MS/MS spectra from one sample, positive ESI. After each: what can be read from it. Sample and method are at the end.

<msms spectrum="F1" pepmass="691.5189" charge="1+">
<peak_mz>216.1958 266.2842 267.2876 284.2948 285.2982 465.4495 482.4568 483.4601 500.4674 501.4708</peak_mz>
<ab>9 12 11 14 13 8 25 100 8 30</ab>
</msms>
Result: Best ion formula, uncertain: C37H72NO10+. The selected precursor is its M+1 isotope peak. RT 12.4 min.

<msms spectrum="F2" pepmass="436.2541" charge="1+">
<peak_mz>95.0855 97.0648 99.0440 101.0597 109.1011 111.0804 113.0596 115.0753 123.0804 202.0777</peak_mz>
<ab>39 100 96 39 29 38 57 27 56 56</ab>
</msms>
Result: C20H38NO9+; most likely C20H34O9 as [M+NH4]+. No structure assigned. (p = 0.84). RT 12.4 min.
Fragment ions: 95.0855: C7H11+ | 97.0648: C6H9O+ | 99.0440: C5H7O2+ | 101.0597: C5H9O2+ | 109.1011: C8H13+ | 111.0804: C7H11O+ | 113.0596: C6H9O2+ | 115.0753: C6H11O2+

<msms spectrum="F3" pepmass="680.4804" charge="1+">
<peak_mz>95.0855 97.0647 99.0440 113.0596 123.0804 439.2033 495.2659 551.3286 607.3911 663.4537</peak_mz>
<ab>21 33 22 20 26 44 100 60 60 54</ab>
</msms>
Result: [M+NH4]+ of C42H63O4P; probably Tris(2,4-di-tert-butylphenyl)phosphate, CC(C)(C)c1ccc(OP(=O)(Oc2ccc(C(C)(C)C)cc2C(C)(C)C)Oc2ccc(C(C)(C)C)cc2C(C)(C)C)c(C(C)(C)C)c1 or a near isomer. (p = 0.75). RT 12.5 min.
Fragment ions: 95.0855: C7H11+ | 97.0647: C6H9O+ | 439.2033: C26H32O4P+ | 495.2659: C30H40O4P+ | 551.3286: C34H48O4P+ | 607.3911: C38H56O4P+ loss of C4H11N | 663.4537: C42H64O4P+ loss of NH3
Ranked candidates for C42H63O4P [M+NH4]+: Tris(2,4-di-tert-butylphenyl)phosphate, CC(C)(C)c1ccc(OP(=O)(Oc2ccc(C(C)(C)C)cc2C(C)(C)C)Oc2ccc(C(C)(C)C)cc2C(C)(C)C)c(C(C)(C)C)c1: 43% | something else: 57%

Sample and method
MS platform: Orbitrap Exploris 120
Preparation in this study: Positive mode LC-MS/MS on an Orbitrap Exploris 120, data-dependent MS2 acquisition.
Run details: method: positive mode, MS2, Orbitrap Exploris 120; material: algal extract mixed with marine dissolved organic matter
Title: DOM Interlab LCMS Study - Lab 19
